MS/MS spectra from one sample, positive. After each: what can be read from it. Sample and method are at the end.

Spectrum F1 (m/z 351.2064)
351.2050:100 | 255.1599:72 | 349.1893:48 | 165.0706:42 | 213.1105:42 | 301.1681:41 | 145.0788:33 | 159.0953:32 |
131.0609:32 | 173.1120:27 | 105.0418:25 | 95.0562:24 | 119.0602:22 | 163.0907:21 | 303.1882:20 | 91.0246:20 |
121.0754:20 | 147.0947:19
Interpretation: Ion formula probably C22H27N2O2+. This scan alone may not settle the call. It comes off at 247 s.

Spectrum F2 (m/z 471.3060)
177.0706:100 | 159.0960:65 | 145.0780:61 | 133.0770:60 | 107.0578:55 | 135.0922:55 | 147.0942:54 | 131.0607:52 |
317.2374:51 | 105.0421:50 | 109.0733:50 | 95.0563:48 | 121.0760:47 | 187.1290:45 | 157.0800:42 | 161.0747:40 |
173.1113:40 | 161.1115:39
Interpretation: Low-mass fragments fit 135.0922 C8H11N2+, 121.0760 C7H9N2+. It comes off at 249 s.

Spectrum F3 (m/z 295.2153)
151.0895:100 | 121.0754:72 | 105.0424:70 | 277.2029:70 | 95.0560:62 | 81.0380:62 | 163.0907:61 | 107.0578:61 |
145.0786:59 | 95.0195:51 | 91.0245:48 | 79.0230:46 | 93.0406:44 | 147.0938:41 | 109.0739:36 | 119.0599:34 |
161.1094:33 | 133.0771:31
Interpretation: Low-mass fragments fit 119.0599 C7H7N2+. It comes off at 253 s.

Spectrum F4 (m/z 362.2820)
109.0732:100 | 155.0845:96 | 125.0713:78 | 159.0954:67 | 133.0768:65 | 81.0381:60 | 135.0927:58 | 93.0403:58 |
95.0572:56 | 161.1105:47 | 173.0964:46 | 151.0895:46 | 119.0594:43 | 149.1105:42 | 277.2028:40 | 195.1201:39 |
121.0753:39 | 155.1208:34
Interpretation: Low-mass fragments fit 125.0713 C6H9N2O+. It comes off at 253 s.

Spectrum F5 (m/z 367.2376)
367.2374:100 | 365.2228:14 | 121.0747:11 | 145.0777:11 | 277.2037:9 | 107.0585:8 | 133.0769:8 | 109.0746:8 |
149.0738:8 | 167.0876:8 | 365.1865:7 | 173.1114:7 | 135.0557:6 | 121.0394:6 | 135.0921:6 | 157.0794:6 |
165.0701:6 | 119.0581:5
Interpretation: Low-mass fragments fit 165.0701 C13H9+, 135.0921 C8H11N2+. It comes off at 254 s.

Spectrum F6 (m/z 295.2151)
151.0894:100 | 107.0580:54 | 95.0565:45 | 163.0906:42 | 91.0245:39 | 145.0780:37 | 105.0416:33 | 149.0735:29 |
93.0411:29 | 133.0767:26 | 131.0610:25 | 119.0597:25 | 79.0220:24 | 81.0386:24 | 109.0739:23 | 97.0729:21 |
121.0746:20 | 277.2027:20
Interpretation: No confident match or formula. It comes off at 256 s.

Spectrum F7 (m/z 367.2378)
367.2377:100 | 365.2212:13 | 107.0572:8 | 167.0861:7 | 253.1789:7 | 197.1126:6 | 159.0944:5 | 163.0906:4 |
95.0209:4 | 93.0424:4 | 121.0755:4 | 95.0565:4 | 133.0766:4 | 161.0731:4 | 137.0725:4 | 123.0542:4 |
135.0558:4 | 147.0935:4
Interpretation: Unassigned. It comes off at 257 s.

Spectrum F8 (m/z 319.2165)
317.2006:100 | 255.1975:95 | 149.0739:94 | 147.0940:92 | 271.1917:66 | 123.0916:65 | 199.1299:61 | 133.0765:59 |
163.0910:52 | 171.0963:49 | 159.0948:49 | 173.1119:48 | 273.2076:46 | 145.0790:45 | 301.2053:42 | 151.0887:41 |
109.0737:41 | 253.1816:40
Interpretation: Precursor loses H2O to 301.2053. Low-mass fragments fit 123.0916 C7H11N2+. It comes off at 258 s.

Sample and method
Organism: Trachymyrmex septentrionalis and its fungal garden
Mass spectrometer: impact HD
This injection: latitude and longitude as deposited: 34.70 N, 78.62 W; chamber: top; material: fungus garden; extract: dichloromethane:methanol 2:1
Data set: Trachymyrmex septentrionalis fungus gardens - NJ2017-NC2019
